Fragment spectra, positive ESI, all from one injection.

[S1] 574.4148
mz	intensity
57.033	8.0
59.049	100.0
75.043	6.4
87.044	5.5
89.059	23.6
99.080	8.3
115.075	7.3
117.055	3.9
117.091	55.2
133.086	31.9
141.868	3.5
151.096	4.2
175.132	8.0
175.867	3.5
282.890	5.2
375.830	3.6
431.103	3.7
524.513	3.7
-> Likely formula C27H56O11 ([M+NH4]+, ion C27H60NO11+). Likely class: Organooxygen compounds. Confidence 0.88. Retention 730 s.
Ranked candidates for C27H56O11 [M+NH4]+: CC(CO)OCC(C)OCC(C)OCC(C)OCC(C)OCC(C)OCC(C)OCCOCCOCCO (in silico) 0.11; CC(O)COC(C)COC(C)COC(C)COC(C)COC(C)COC(C)COC(C)COC(CO)CO (in silico) 0.06; something else 0.83

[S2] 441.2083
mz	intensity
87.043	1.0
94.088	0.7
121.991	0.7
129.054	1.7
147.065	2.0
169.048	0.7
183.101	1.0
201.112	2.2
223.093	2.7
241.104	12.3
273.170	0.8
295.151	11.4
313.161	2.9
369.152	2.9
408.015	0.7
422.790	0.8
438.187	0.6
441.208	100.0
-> Losses from the precursor: C6H10O4 to 295.151. [M+Na]+ of C20H34O9; a weak lead is (AA-BD)2 linear, O=C(O)CCCCC(=O)OCCCCOC(=O)CCCCC(=O)OCCCCO or something close to it. Confidence 0.62. Retention 733 s.
Ranked candidates for C20H34O9 [M+Na]+: (AA-BD)2 linear, O=C(O)CCCCC(=O)OCCCCOC(=O)CCCCC(=O)OCCCCO 0.39; something else 0.61

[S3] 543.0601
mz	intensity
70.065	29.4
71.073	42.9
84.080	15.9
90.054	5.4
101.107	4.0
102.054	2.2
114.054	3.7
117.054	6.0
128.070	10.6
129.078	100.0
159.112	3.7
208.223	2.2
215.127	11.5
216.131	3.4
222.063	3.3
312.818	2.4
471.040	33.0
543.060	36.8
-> By mass alone: 128.070 C6H10NO2+, 117.054 C5H9O3+, 90.054 C3H8NO2+, 84.080 C5H10N+, 70.065 C4H8N+. Commonly read as 84.080 (lysine or pipecolate immonium), 70.065 (proline immonium), though other structures fit. Retention 733 s.

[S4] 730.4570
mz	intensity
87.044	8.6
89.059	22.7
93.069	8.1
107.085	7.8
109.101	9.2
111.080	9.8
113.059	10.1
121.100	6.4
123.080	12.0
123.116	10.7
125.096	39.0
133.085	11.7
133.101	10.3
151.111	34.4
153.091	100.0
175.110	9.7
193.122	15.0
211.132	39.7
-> By mass alone: 153.091 C9H13O2+, 151.111 C10H15O+, 133.101 C10H13+, 133.085 C6H13O3+, 125.096 C8H13O+, 123.116 C9H15+, 123.080 C8H11O+, 89.059 C4H9O2+. Commonly read as 89.059 (polyethylene glycol unit), though other structures fit. Tentative formulas, best first: C38H65N3NaO9+ (score 0.44, explains 97%). Retention 735 s.

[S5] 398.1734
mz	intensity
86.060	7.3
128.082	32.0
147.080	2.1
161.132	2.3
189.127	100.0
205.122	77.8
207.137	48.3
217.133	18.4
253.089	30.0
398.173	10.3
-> Likely formula C18H27N3O5S ([M+H]+, ion C18H28N3O5S+). Confidence 0.90. Retention 736 s.

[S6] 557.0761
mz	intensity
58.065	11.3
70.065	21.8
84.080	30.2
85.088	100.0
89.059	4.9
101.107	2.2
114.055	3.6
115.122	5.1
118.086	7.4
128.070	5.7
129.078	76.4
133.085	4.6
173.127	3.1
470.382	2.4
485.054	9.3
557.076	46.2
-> By mass alone: 118.086 C5H12NO2+, 115.122 C6H15N2+, 84.080 C5H10N+, 70.065 C4H8N+, 58.065 C3H8N+. Commonly read as 84.080 (lysine or pipecolate immonium), 70.065 (proline immonium), though other structures fit. Retention 742 s.

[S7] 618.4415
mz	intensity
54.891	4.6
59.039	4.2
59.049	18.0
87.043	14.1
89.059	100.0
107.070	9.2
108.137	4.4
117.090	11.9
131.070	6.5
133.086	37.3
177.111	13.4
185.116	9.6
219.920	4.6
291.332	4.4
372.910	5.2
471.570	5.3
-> Likely formula C29H60O12 ([M+NH4]+, ion C29H64NO12+). Likely class: Organooxygen compounds. Confidence 0.74. Retention 749 s.
Ranked candidates for C29H60O12 [M+NH4]+: CC(CO)OCC(C)OCC(C)OCC(C)OCC(C)OCC(C)OCC(C)OCCOCCOCCOCCO (in silico) 0.09; CC(O)COC(C)COC(C)COC(C)COC(C)COC(C)COC(C)COCCOCCOCCOCCO (in silico) 0.03; CCCCCCCOCCOCCOCCOCCOCCOCCOCCOCCOCCOCCOCCO 0.03; something else 0.85

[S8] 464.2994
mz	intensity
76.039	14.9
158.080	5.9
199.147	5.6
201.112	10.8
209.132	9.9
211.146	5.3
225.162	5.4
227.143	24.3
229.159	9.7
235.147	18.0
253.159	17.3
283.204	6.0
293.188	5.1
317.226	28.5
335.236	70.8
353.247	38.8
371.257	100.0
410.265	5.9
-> [M+H]+ of C26H41NO6; a weak lead is 7-oxo-glycodeoxycholate, CC(CCC(=O)NCC(=O)O)C1CCC2C3C(=O)CC4CC(O)CCC4(C)C3CC(O)C12C or something close to it. Likely class: Steroids and steroid derivatives. Confidence 0.51. Retention 755 s.
Ranked candidates for C26H41NO6 [M+H]+: 7-oxo-glycodeoxycholate, CC(CCC(=O)NCC(=O)O)C1CCC2C3C(=O)CC4CC(O)CCC4(C)C3CC(O)C12C 0.29; something else 0.71

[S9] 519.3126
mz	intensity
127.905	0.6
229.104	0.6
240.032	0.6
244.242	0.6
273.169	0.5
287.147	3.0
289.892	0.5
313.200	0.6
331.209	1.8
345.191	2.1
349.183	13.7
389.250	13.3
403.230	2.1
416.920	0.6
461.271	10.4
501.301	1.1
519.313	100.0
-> Likely formula C24H48O10 ([M+Na]+, ion C24H48NaO10+). This scan alone may not settle the call. Confidence 0.77. Retention 757 s.
Ranked candidates for C24H48O10 [M+Na]+: CC(O)COC(C)COC(C)COC(C)COC(C)COC(C)COC(C)COCCC(=O)O 0.11; CC(O)COC(C)COC(C)COC(C)COC(C)COC(C)COC(C)COC(C)C(=O)O (in silico) 0.04; something else 0.85

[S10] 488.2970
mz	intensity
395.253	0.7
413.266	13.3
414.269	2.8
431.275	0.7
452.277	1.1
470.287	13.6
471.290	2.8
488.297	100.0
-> Losses from the precursor: H2O to 470.287, C2H5NO2 to 413.266. Likely glycocholic acid, CC(CCC(=O)NCC(=O)O)C1CCC2C3C(O)CC4CC(O)CCC4(C)C3CC(O)C12C or a close isomer (C26H43NO6, [M+Na]+). Likely class: Steroids and steroid derivatives. Confidence 0.81. Retention 778 s.
Ranked candidates for C26H43NO6 [M+Na]+: glycocholic acid, CC(CCC(=O)NCC(=O)O)C1CCC2C3C(O)CC4CC(O)CCC4(C)C3CC(O)C12C 0.39; CC(CCC(=O)NCC(=O)O)C1CCC2C3CC(O)C4CC(O)CCC4(C)C3CC(O)C12C 0.11; CC(CCC(=O)NCC(=O)O)C1CCC2C3(O)CCC4CC(O)CCC4(C)C3CC(O)C12C 0.05; something else 0.45

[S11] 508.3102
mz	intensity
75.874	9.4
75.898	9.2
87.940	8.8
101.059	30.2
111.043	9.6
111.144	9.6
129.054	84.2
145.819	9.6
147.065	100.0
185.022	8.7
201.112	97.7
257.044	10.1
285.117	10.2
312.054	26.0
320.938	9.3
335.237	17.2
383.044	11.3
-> Tentative composition C24H46NO10+. Confidence 0.68. Retention 801 s.
Ranked candidates for C24H42O10 [M+NH4]+: O=C(CCCCC(=O)OCCCCOC(=O)CCCCC(=O)OCCCCO)OCCCCO 0.12; something else 0.88

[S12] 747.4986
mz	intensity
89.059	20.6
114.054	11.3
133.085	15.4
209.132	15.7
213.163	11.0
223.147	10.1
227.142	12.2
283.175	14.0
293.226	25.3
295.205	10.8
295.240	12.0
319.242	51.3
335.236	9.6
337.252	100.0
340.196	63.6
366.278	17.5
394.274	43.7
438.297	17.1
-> By mass alone: 133.085 C6H13O3+, 114.054 C5H8NO2+, 89.059 C4H9O2+. Commonly read as 133.085 (polyethylene glycol unit), 89.059 (polyethylene glycol unit), though other structures fit. Retention 815 s.

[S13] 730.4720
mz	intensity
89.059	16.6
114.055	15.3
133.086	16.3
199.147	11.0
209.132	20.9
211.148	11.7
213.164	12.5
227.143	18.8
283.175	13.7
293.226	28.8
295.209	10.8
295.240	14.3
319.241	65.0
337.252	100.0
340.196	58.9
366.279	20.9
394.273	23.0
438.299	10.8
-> By mass alone: 133.086 C6H13O3+, 114.055 C5H8NO2+, 89.059 C4H9O2+. Commonly read as 133.086 (polyethylene glycol unit), 89.059 (polyethylene glycol unit), though other structures fit. Retention 816 s.

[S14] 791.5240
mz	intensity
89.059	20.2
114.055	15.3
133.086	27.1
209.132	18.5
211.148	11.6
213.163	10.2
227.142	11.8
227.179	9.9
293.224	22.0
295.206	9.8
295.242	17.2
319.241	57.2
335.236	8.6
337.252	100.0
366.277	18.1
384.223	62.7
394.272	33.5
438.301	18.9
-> By mass alone: 133.086 C6H13O3+, 114.055 C5H8NO2+, 89.059 C4H9O2+. Commonly read as 133.086 (polyethylene glycol unit), 89.059 (polyethylene glycol unit), though other structures fit. Retention 822 s.

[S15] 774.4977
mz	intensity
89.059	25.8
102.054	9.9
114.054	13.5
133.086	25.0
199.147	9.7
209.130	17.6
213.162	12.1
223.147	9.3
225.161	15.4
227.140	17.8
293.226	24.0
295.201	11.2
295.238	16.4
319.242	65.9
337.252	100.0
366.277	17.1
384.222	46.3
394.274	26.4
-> Tentative composition C40H72NO13+. Confidence 0.55. Retention 823 s.

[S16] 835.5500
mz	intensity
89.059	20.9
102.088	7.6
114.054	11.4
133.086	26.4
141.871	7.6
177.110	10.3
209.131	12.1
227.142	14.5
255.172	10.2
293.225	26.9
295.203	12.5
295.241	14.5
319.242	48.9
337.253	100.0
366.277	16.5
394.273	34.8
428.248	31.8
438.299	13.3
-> By mass alone: 133.086 C6H13O3+, 89.059 C4H9O2+. Commonly read as 133.086 (polyethylene glycol unit), 89.059 (polyethylene glycol unit), though other structures fit. Retention 828 s.

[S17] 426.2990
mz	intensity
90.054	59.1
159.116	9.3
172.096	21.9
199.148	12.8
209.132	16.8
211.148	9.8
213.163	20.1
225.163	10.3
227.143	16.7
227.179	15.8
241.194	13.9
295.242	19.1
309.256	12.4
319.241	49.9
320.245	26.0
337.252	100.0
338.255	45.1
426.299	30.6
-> Likely formula C27H43NO5 ([M+H-2H2O]+, ion C27H40NO3+). Likely class: Steroids and steroid derivatives. Confidence 0.90. Retention 842 s.

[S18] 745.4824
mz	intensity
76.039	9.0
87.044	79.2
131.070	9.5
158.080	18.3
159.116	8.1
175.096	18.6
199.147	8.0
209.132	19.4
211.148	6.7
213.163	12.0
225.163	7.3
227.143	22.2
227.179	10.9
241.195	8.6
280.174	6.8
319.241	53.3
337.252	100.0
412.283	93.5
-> By mass alone: 159.116 C12H15+, 158.080 C7H12NO3+, 131.070 C6H11O3+, 87.044 C4H7O2+, 76.039 C2H6NO2+. Retention 856 s.

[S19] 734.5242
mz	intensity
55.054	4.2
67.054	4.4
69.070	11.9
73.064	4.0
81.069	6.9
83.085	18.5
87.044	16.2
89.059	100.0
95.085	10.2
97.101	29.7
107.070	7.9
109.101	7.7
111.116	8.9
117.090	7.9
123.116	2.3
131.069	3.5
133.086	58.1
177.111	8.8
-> Likely formula C35H72O14 ([M+NH4]+, ion C35H76NO14+). Confidence 0.89. Retention 858 s.

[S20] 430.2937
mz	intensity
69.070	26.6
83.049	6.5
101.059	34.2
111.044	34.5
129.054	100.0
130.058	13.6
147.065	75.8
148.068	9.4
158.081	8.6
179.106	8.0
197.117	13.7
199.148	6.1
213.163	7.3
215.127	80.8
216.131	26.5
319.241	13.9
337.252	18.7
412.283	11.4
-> Losses from the precursor: H2O to 412.283. Tentative composition C26H40NO4+. Confidence 0.83. Retention 874 s.

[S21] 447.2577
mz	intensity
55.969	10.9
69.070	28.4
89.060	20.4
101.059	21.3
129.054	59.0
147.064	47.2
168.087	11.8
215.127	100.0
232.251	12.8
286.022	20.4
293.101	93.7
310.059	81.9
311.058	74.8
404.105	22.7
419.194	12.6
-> Composition C22H39O9+; not identified further. This scan alone may not settle the call. Retention 877 s.

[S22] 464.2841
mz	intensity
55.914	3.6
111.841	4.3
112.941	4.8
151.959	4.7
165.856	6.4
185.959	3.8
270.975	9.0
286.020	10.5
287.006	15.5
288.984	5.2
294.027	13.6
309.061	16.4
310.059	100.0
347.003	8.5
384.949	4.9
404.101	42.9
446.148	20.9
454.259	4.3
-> Tentative composition C22H42NO9+. This ion alone may not settle the call. Much of the strong signal is not assigned to this ion. Retention 879 s.

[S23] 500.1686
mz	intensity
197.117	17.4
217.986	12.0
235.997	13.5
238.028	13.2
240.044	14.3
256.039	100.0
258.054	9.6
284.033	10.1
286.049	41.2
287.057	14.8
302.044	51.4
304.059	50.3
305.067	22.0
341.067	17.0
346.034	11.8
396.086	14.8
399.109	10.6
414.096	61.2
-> Tentative formulas, best first: C29H26NO7+ (score 0.83, explains 93%); C21H30N3O9S+ (score 0.10, explains 100%). Top candidate: [M+H]+ of C29H25NO7. Retention 880 s.

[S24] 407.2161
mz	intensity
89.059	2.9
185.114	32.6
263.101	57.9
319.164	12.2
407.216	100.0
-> Tentative composition C17H37NaO7P+. Confidence 0.67. Retention 883 s.
Ranked candidates for C17H37O7P [M+Na]+: CCCCOCCOCCOP(C)(=O)OCCOCCOCCCC (in silico) 0.11; something else 0.89

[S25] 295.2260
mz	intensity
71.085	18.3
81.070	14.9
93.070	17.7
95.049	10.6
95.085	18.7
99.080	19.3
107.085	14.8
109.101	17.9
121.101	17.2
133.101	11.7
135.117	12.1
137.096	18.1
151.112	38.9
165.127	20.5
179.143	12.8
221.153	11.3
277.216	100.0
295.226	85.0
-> Losses from the precursor: H2O to 277.216. A weak lead: FA 18:3;O, C18H30O3, [M+H]+. Confidence 0.54. Retention 890 s.

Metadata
Acquired on: Q Exactive
Study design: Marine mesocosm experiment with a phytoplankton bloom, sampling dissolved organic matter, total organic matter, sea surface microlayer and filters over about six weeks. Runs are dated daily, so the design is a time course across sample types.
Run type: blank
Project: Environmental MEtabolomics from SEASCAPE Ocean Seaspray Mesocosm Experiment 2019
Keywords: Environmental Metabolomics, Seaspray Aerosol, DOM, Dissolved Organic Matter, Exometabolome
